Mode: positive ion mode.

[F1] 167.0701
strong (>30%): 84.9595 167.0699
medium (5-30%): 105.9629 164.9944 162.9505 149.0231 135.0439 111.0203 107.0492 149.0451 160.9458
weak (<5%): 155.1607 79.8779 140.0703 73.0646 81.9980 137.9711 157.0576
C9H11O3+; most likely C9H10O3 as [M+H]+. No structure assigned. Some main peaks are unassigned, so the spectrum may be mixed. It comes off at 149 s.

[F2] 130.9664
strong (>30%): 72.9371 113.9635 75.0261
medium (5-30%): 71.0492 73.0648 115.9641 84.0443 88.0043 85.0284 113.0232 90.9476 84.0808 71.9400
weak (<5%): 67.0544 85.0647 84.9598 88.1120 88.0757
Probably not a sample metabolite as such: iron adduct ion, FeC2H5NO2+. It comes off at 143 s.

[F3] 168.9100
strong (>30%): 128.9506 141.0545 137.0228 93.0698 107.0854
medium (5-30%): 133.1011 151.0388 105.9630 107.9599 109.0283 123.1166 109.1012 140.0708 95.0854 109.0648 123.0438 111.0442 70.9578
Unassigned. It comes off at 150 s.

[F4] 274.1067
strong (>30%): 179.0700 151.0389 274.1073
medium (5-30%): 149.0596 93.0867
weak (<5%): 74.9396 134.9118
Tentative formulas, best first: C15H16NO4+ (score 0.89, explains 75%). If right, neutral C15H15NO4, [M+H]+. If C15H16NO4+: fragment formulas: 179.0700 C10H11O3+, 151.0389 C8H7O3+, 149.0596 C9H9O2+. It comes off at 146 s.

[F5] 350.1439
strong (>30%): 171.0649 [C8H11O4+ (C6H13NO5 lost)] 139.0387 [C7H7O3+]
medium (5-30%): 111.0439 [C6H7O2+] 85.0283 [C4H5O2+]
weak (<5%): 172.0685 140.0419 97.0283 93.0334 156.0415 69.0334 127.0390 167.0701 65.0386 145.0497
[M+NH4]+ of C14H20O9; a weak lead is COc1ccc(O)c(OC2OC(CO)C(O)C(O)C2O)c1OC or something close to it. Likely class: Organooxygen compounds. It comes off at 150 s.
Chance of each structure for C14H20O9 [M+NH4]+: 23% Koaburaside, COc1cc(OC2OC(CO)C(O)C(O)C2O)cc(OC)c1O | 10% Leonuriside A, COc1cc(O)cc(OC)c1OC1OC(CO)C(O)C(O)C1O | 5% COc1ccc(O)c(OC2OC(CO)C(O)C(O)C2O)c1OC | 62% something else

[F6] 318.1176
strong (>30%): 139.0386 [C7H7O3+ (C6H13NO5 lost)] 157.0491 [C7H9O4+ (C6H11NO4 lost)] 125.0231 [C6H5O3+ (C7H15NO5 lost)]
medium (5-30%): 85.0280 [C4H5O2+] 251.0542 [C12H11O6+ (CH9NO2 lost)] 121.0282 [C7H5O2+ (C6H15NO6 lost)] 97.0282 [C5H5O2+] 287.0750 [C12H15O8+ (CH5N lost)] 214.8192 95.0485 [C6H7O+] 204.8233 137.0578 107.9047 69.0333 [C4H5O+] 99.9663
Best ion formula, uncertain: C13H20NO8+. It comes off at 147 s.

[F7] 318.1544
strong (>30%): 157.0494 [C7H9O4+ (C7H15NO3 lost)] 125.0232 [C6H5O3+ (C8H19NO4 lost)] 85.0284 [C4H5O2+] 139.0390 [C7H7O3+ (C7H17NO4 lost)] 121.0647 [C8H9O+ (C6H15NO6 lost)]
medium (5-30%): 97.0284 [C5H5O2+] 251.0549 121.0285 [C7H5O2+ (C7H19NO5 lost)] 127.0389 [C6H7O3+ (C8H17NO4 lost)] 69.0334 [C4H5O+] 232.0978 [C13H14NO3+ (CH10O4 lost)] 269.0661 145.0486 [C6H9O4+ (C8H15NO3 lost)] 149.9261 65.0279
weak (<5%): 79.0281
Likely Salidroside, OCC1OC(OCCc2ccc(O)cc2)C(O)C(O)C1O or a close isomer (C14H20O7, [M+NH4]+). Likely class: Organooxygen compounds. It comes off at 142 s.
Chance of each structure for C14H20O7 [M+NH4]+: 48% Salidroside, OCC1OC(OCCc2ccc(O)cc2)C(O)C(O)C1O | 52% something else

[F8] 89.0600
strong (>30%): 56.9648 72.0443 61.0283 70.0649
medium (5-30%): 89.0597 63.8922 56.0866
Precursor loses C2H4 to 61.0283. Low-mass fragments fit 61.0283 C2H5O2+. It comes off at 149 s.

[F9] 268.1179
strong (>30%): 195.1017 [C11H15O3+ (C2H3NO2 lost)] 102.0549 [C4H8NO2+ (C9H10O3 lost)] 177.0909 [C11H13O2+ (C2H5NO3 lost)] 74.0600 [C3H8NO+ (C10H10O4 lost)] 113.0232 [C5H5O3+ (C8H13NO2 lost)]
medium (5-30%): 56.0496 [C3H6N+] 243.9520 136.0618 98.9838 161.0970 113.9638 167.0699 [C9H11O3+ (C4H7NO2 lost)] 163.0754 [C10H11O2+ (C3H7NO3 lost)] 113.9904 53.8929
Best ion formula, uncertain: C13H18NO5+. It comes off at 141 s.

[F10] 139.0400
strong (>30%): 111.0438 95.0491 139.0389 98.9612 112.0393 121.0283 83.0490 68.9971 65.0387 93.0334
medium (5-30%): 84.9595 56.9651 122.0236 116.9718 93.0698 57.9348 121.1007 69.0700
Precursor loses H2O to 121.0283, CO2 to 95.0491, CH2O2 to 93.0334, C2H2O3 to 65.0387. Low-mass fragments fit 95.0491 C6H7O+, 93.0334 C6H5O+, 65.0387 C5H5+. It comes off at 142 s.

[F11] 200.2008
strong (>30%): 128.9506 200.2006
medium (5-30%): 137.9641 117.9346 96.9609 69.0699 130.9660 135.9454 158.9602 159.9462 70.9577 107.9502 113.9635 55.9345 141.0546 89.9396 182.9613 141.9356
The ion is C12H26NO+. This scan alone may not settle the call. Some main peaks are unassigned, so the spectrum may be mixed. It comes off at 147 s.

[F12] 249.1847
strong (>30%): 161.0958 [C11H13O+ (C5H12O lost)]
medium (5-30%): 157.2011 159.1338 118.0778 [C9H10+•] 159.1204 148.0494 149.8151 163.0950 131.9925 138.0857 129.0953 163.1058 165.1383 150.0678
weak (<5%): 134.9871 157.1889 124.9265 182.9543
C16H25O2+; most likely C16H24O2 as [M+H]+. No structure assigned. It comes off at 144 s.

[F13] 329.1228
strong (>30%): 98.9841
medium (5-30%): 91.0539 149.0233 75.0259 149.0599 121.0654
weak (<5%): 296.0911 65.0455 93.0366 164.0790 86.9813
Best ion formula, uncertain: C15H21O8+. This ion alone may not settle the call. Some main peaks are unassigned, so the spectrum may be mixed. It comes off at 143 s.

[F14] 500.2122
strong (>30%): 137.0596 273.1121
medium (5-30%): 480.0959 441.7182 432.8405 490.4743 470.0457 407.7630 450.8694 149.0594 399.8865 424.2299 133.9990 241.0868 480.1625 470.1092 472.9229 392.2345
Best ion formula, uncertain: C23H34NO11+. It comes off at 149 s.

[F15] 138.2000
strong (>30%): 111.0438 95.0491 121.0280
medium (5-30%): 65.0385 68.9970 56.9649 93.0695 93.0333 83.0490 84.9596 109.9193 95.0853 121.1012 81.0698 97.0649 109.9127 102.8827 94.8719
No annotation. It comes off at 150 s.

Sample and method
The study covers: Bacteria, Fungi
Instrument: Q Exactive Plus
Run details: extract: 50% methanol soak; material: wood shavings extract; method: reverse phase LC-MS/MS, Q Exactive Plus
Data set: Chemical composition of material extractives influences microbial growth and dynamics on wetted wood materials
